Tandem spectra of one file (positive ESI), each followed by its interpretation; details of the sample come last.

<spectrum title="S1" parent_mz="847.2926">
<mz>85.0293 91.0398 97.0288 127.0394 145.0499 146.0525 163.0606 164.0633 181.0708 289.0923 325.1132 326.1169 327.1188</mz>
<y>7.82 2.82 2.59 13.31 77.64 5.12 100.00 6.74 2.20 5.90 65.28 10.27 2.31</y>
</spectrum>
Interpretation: Small ions: 127.0394 C6H7O3+, 85.0293 C4H5O2+. tR 0.3 min.

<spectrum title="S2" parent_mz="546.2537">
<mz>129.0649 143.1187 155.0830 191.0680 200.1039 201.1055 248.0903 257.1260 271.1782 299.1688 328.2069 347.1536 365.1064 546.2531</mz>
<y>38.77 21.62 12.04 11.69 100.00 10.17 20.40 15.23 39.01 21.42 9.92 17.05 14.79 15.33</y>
<ann>"" "C7H15N2O+" "" "C9H12NaO3+" "C8H14N3O3+" "" "C11H15NNaO4+" "" "" "C11H24N4NaO4+" "" "C11H24N4NaO7+" "C13H18N4NaO7+" "C24H37N5NaO8+ precursor"</ann>
</spectrum>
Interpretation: Likely formula C24H37N5O8 ([M+Na]+, ion C24H37N5NaO8+). This ion alone may not settle the call. tR 0.4 min.

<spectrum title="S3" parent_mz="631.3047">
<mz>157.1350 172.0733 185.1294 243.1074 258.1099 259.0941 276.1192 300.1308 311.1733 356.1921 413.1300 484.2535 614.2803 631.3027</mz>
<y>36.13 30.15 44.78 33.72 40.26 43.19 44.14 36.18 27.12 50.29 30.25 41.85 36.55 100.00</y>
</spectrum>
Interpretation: Candidate ion formulas, none certain: C24H47N4O15+ (score 0.69, explains 87%). Assuming C24H47N4O15+: assigned ions: 614.2803 C24H44N3O15+, 413.1300 C15H25O13+, 356.1921 C14H30NO9+, 311.1733 C14H23N4O4+, 300.1308 C10H22NO9+, 276.1192 C10H18N3O6+, 259.0941 C10H15N2O6+, 258.1099 C10H16N3O5+, 243.1074 C8H19O8+, 185.1294 C9H17N2O2+, 157.1350 C8H17N2O+. Precursor loses NH3 to 614.2803. tR 0.5 min.

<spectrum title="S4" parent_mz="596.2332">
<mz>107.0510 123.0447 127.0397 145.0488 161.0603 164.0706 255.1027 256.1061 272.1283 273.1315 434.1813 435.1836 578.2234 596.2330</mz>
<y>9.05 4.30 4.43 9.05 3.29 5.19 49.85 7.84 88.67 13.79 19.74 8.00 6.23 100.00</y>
<ann>"" "C7H7O2+" "C6H7O3+" "" "" "C9H10NO2+" "C16H15O3+" "" "C16H18NO3+" "" "C22H28NO8+" "" "C28H36NO12+ (loss of H2O)" "C28H38NO13+ precursor"</ann>
</spectrum>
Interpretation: Tentative composition C28H38NO13+. tR 0.7 min.

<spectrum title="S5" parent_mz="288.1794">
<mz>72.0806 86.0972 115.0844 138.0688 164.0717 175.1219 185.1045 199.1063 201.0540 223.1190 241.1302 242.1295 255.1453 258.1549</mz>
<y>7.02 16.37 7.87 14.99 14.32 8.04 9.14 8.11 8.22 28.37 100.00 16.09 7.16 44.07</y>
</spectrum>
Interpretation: Small ions: 86.0972 C5H12N+, 72.0806 C4H10N+. Often a marker: 86.0972 (leucine or isoleucine immonium); isomers are possible. tR 0.9 min.

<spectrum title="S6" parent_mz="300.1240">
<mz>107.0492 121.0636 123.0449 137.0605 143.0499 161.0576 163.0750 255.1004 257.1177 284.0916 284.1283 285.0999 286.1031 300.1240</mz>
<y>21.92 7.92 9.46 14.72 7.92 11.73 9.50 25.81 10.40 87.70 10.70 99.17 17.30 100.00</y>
<ann>"C7H7O+" "" "C7H7O2+" "C8H9O2+" "C10H7O+" "" "C10H11O2+" "" "C16H17O3+ (loss of HNCO)" "C16H14NO4+ (loss of CH4)" "" "C16H15NO4+•" "" "C17H18NO4+ precursor"</ann>
</spectrum>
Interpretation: Tentative composition C17H18NO4+. The call may need more than this one scan. tR 0.9 min.

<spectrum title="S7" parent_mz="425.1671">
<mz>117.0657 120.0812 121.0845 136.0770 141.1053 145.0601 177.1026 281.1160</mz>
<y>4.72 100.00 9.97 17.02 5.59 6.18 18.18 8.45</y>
<ann>"C4H9N2O2+" "C8H10N+" "" "C8H10NO+" "" "" "C10H13N2O+" ""</ann>
</spectrum>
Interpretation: Tentative composition C18H25N4O8+. tR 0.9 min.

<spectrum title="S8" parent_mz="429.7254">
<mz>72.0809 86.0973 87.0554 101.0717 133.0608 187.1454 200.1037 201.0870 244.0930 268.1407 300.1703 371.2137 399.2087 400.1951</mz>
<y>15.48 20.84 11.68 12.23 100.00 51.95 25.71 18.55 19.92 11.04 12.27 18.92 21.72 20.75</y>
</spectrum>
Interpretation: Small ions: 101.0717 C4H9N2O+, 87.0554 C3H7N2O+, 86.0973 C5H12N+, 72.0809 C4H10N+. Often a marker: 86.0973 (leucine or isoleucine immonium); isomers are possible. tR 1.0 min.

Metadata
Source given for the study: food metagenome
Instrument: maXis
Preparation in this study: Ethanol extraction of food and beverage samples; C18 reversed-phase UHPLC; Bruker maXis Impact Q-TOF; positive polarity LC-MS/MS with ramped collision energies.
Material: food and beverage
Extract: ethanol
Method: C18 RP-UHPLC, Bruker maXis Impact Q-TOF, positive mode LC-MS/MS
Title: Global Foodomics dataset 3500
MassIVE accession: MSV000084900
